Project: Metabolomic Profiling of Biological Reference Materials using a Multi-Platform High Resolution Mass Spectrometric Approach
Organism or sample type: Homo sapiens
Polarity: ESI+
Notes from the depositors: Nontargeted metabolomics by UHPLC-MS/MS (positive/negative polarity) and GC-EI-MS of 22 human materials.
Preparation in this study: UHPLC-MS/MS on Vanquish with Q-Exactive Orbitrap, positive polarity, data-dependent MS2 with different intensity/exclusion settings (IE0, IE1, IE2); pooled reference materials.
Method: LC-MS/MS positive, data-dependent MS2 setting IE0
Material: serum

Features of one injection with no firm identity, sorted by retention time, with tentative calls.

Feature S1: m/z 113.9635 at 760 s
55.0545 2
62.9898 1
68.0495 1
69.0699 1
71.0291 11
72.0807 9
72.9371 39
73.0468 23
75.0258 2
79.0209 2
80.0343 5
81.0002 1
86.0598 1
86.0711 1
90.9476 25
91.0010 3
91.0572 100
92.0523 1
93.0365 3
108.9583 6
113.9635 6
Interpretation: Reads as iron adduct ion (FeC2H4NO+). A better scan would help confirm this.

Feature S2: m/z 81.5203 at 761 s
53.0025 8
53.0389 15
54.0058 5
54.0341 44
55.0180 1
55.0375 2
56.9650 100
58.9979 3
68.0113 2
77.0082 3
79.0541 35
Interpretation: No formula scored well. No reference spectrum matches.

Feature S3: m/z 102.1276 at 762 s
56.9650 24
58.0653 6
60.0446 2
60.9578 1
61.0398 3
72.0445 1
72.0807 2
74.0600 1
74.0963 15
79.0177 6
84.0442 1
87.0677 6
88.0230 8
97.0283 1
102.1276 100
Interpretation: Best ion formula, uncertain: C6H16N+.

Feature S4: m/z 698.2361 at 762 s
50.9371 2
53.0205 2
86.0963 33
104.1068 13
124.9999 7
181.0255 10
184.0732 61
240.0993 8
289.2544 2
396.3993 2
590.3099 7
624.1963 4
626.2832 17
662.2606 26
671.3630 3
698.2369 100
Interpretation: Losses from the precursor: HCl to 662.2606. Small ions: 104.1068 C5H14NO+, 86.0963 C5H12N+. Possible markers: 104.1068 (choline). No formula scored well. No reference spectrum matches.

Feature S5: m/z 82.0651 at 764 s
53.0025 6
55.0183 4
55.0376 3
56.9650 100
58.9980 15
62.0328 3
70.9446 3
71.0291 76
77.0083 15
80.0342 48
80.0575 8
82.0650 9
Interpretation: Ion formula C5H8N+; adduct and structure open. This ion alone may not settle the call. Some main peaks are unassigned, so the spectrum may be mixed.

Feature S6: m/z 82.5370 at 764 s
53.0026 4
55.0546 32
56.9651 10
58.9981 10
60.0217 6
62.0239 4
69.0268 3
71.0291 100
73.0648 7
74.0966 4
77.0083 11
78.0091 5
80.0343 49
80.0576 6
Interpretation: No formula scored well. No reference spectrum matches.

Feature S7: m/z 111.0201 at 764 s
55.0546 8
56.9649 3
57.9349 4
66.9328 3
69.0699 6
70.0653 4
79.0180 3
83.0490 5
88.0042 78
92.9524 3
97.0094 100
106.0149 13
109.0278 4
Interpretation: No formula scored well. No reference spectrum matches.

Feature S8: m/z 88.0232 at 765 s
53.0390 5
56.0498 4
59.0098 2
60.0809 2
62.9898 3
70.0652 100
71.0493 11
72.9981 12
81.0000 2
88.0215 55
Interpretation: No formula scored well. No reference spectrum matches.

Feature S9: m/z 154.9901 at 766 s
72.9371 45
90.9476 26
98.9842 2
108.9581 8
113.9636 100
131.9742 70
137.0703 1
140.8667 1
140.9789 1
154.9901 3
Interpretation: Reads as inorganic or metal-containing ion.

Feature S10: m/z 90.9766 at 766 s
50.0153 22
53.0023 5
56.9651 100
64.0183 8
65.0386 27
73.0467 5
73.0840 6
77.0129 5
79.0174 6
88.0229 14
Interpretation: No formula scored well. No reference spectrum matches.

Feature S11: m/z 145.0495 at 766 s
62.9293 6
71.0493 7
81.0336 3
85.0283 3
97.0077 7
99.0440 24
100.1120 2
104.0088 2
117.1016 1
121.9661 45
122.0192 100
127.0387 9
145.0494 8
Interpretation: Ion formula C6H9O4+; adduct and structure open. Some main peaks are unassigned, so the spectrum may be mixed.

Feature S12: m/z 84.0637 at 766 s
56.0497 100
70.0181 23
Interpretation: C4H7N2+; most likely C4H6N2 as [M+H]+. No structure assigned. The selected precursor is its M+1 isotope peak.

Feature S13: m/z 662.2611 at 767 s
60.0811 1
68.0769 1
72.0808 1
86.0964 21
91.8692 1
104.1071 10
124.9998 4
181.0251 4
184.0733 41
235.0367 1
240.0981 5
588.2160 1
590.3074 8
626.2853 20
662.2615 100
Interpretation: Losses from the precursor: HCl to 626.2853. Small ions: 104.1071 C5H14NO+, 86.0964 C5H12N+. Possible markers: 104.1071 (choline). No formula scored well. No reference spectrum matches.

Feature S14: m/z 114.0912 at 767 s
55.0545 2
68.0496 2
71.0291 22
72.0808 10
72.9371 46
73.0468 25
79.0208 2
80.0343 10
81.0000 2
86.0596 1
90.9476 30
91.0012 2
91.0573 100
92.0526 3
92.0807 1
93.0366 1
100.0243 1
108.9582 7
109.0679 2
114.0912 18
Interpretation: Ion formula C6H12NO+; adduct and structure open. This ion alone may not settle the call. Some main peaks are unassigned, so the spectrum may be mixed.

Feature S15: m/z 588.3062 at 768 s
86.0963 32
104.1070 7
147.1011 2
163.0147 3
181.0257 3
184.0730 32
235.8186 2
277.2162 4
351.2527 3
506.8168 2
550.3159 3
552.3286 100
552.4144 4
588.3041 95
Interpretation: Losses from the precursor: HCl to 552.3286. Small ions: 104.1070 C5H14NO+, 86.0963 C5H12N+. No formula scored well. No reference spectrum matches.

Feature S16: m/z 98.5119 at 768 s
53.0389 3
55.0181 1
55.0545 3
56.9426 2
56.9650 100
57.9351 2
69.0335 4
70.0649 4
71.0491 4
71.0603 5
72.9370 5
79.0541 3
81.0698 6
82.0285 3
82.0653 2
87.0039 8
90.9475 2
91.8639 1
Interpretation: No formula scored well. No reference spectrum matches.

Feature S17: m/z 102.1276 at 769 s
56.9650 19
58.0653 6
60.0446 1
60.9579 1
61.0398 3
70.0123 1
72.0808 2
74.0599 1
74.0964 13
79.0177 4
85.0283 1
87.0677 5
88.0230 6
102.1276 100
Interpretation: Best ion formula, uncertain: C6H16N+.

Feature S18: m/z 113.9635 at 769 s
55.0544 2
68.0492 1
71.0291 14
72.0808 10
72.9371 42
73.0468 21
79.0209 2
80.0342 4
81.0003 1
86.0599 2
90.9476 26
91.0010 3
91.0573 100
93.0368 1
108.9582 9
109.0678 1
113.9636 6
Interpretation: Reads as iron adduct ion (FeC2H4NO+). A better scan would help confirm this.

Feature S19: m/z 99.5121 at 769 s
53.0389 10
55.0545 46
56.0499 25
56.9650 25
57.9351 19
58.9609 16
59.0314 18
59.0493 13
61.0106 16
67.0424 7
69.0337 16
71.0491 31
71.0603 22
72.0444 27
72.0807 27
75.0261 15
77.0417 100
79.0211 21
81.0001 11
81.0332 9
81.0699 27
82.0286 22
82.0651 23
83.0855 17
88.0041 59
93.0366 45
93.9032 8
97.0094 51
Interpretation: No formula scored well. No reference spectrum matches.
